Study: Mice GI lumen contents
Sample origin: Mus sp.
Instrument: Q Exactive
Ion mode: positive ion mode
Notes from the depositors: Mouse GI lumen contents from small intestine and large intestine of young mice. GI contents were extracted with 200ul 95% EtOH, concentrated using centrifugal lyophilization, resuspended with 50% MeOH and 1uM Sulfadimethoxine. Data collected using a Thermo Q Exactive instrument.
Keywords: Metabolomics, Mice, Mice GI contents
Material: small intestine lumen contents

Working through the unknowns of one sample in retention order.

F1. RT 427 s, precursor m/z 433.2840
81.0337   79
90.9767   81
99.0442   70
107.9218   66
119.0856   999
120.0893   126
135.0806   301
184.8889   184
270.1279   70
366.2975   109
By mass alone: 135.0806 C9H11O+, 119.0856 C9H11+, 99.0442 C5H7O2+, 81.0337 C5H5O+. Candidate ion formulas, none certain: C28H37N2O2+ (score 0.22, explains 51%). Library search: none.

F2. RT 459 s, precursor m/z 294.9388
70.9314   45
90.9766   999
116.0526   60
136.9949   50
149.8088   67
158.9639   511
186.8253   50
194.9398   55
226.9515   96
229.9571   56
Likely inorganic or metal-containing ion.

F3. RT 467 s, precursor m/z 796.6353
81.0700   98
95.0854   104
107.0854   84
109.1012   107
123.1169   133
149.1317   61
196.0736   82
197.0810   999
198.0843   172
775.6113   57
By mass alone: 123.1169 C9H15+, 109.1012 C8H13+, 107.0854 C8H11+, 95.0854 C7H11+, 81.0700 C6H9+. Formula: undetermined. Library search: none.

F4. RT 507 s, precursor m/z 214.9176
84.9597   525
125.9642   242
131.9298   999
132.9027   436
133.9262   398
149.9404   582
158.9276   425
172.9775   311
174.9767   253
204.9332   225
Likely inorganic or metal-containing ion.
